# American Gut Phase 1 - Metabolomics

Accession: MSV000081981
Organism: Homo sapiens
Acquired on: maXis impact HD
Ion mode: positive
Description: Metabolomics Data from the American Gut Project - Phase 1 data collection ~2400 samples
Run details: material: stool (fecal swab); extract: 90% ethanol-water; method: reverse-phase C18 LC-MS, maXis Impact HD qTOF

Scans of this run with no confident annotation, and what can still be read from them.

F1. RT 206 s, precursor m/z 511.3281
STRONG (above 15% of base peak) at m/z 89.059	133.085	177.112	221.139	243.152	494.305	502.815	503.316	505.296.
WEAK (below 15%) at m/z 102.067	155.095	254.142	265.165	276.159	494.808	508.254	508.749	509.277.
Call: Best ion formula, uncertain: C28H47O8+. This scan alone may not settle the call.

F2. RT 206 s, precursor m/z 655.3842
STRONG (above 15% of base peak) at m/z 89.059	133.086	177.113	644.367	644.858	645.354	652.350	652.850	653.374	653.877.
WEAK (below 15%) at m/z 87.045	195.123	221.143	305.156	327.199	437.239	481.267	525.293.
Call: Low-mass fragments fit 133.086 C6H13O3+, 89.059 C4H9O2+. Possible markers: 133.086 (polyethylene glycol unit), 89.059 (polyethylene glycol unit). Formula: undetermined. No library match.

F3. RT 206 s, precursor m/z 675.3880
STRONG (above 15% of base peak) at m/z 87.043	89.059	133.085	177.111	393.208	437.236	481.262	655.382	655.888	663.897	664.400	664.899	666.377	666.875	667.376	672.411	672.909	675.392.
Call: Neutral losses: HF to 655.382. Low-mass fragments fit 89.059 C4H9O2+, 87.043 C4H7O2+. Possible markers: 89.059 (polyethylene glycol unit). Formula: undetermined. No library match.

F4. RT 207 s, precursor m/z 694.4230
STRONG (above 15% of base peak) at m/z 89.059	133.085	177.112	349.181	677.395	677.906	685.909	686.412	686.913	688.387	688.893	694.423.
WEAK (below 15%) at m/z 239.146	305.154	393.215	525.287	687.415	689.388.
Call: Neutral losses: NH3 to 677.395. Low-mass fragments fit 89.059 C4H9O2+. Possible markers: 89.059 (polyethylene glycol unit). Formula: undetermined. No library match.

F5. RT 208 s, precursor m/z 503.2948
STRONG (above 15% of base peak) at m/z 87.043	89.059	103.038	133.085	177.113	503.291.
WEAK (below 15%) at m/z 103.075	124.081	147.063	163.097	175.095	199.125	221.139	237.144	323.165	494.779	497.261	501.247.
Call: Low-mass fragments fit 103.038 C4H7O3+, 89.059 C4H9O2+, 87.043 C4H7O2+. Possible markers: 89.059 (polyethylene glycol unit). Formula: undetermined. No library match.

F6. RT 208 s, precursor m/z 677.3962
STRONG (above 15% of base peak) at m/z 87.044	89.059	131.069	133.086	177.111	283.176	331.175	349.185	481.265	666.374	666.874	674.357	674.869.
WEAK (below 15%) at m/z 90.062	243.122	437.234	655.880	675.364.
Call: Low-mass fragments fit 133.086 C6H13O3+, 89.059 C4H9O2+, 87.044 C4H7O2+. Possible markers: 133.086 (polyethylene glycol unit), 89.059 (polyethylene glycol unit). Formula: undetermined. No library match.

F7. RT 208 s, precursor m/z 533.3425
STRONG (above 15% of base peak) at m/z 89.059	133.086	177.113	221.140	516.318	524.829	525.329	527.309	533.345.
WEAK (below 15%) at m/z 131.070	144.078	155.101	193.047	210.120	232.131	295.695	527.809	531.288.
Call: Low-mass fragments fit 133.086 C6H13O3+, 131.070 C6H11O3+, 89.059 C4H9O2+. Possible markers: 133.086 (polyethylene glycol unit), 89.059 (polyethylene glycol unit). Formula: undetermined. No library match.

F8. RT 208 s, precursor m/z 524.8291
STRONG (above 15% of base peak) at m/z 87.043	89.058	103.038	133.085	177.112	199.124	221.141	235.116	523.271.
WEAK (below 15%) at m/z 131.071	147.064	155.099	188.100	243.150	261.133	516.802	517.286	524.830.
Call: Low-mass fragments fit 131.071 C6H11O3+, 103.038 C4H7O3+, 89.058 C4H9O2+. Possible markers: 89.058 (polyethylene glycol unit). Formula: undetermined. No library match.
